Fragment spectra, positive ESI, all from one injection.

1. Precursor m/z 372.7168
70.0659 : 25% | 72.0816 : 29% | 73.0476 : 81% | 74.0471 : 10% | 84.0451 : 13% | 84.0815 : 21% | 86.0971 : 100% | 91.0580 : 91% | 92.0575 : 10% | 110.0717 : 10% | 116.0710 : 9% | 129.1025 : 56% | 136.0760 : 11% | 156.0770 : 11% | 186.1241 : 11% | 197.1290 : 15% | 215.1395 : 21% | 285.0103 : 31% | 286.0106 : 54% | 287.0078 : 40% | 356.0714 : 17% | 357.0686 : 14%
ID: By mass alone: 156.0770 C6H10N3O2+, 116.0710 C5H10NO2+, 110.0717 C5H8N3+, 86.0971 C5H12N+, 84.0815 C5H10N+, 84.0451 C4H6NO+, 72.0816 C4H10N+, 70.0659 C4H8N+. Often a marker: 86.0971 (leucine or isoleucine immonium), 84.0815 (lysine or pipecolate immonium), 70.0659 (proline immonium); isomers are possible. Formula: undetermined. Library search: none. Retention time: 8.0 min.

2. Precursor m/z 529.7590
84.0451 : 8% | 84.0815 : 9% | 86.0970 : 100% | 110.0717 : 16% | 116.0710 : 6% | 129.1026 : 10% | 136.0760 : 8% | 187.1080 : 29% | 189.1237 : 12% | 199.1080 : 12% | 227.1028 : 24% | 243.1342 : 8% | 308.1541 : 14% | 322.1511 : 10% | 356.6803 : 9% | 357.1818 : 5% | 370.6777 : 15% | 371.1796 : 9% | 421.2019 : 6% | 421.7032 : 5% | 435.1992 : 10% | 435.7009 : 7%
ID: By mass alone: 116.0710 C5H10NO2+, 110.0717 C5H8N3+, 86.0970 C5H12N+, 84.0815 C5H10N+, 84.0451 C4H6NO+. Often a marker: 110.0717 (histidine immonium), 86.0970 (leucine or isoleucine immonium); isomers are possible. Formula: undetermined. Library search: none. Retention time: 7.9 min.

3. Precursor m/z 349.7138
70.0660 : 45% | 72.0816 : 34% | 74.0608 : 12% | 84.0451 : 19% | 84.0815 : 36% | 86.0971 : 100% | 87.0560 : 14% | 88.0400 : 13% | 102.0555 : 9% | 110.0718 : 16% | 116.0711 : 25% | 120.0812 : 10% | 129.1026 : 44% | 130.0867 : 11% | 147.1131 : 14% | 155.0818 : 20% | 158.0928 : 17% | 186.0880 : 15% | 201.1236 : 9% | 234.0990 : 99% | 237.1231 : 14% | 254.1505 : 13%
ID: By mass alone: 147.1131 C6H15N2O2+, 120.0812 C8H10N+, 116.0711 C5H10NO2+, 110.0718 C5H8N3+, 102.0555 C4H8NO2+, 88.0400 C3H6NO2+, 87.0560 C3H7N2O+, 86.0971 C5H12N+, 84.0815 C5H10N+, 84.0451 C4H6NO+, 74.0608 C3H8NO+, 72.0816 C4H10N+, 70.0660 C4H8N+. Often a marker: 110.0718 (histidine immonium), 86.0971 (leucine or isoleucine immonium), 84.0815 (lysine or pipecolate immonium); isomers are possible. Formula: undetermined. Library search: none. Retention time: 8.0 min.

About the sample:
Organism or sample type: Mus musculus
Instrument: Q-Exactive
Study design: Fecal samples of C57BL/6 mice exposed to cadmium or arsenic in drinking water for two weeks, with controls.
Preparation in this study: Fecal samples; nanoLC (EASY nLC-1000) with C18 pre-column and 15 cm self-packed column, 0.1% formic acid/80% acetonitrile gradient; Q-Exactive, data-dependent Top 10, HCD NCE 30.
Method: nanoLC Q-Exactive positive DDA
Strain: C57BL/6
Medium: drinking water
Time: 2 weeks exposure
Material: feces
Study: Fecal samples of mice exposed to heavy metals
